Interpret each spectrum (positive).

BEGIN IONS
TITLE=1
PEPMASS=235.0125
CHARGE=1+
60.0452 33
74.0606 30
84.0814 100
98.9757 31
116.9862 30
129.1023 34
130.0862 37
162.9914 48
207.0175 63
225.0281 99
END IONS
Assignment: Probably not a sample metabolite as such: calcium adduct ion, CaC6H11O7+. Retention time: 0.3 min.

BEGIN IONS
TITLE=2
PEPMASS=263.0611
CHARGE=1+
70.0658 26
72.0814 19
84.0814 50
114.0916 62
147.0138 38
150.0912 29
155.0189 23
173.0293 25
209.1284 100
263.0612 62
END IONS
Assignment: No confident formula. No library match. Retention time: 0.3 min.

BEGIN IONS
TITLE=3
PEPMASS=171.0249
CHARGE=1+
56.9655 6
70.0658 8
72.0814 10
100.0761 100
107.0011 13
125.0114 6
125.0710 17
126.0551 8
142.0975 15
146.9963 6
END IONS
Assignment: No confident formula. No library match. Retention time: 0.3 min.

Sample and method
Sample origin: Rattus norvegicus
Instrument: Q Exactive
Strain: Sprague Dawley
Latitude and longitude as deposited: 42.06 N, 87.67 W
Method: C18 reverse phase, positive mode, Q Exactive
Treatment: control diet
Time: time point 2
Material: feces
Extract: methanol-water methanol-water (1:1)
Dataset: ONR Primary - Stool and Plasma
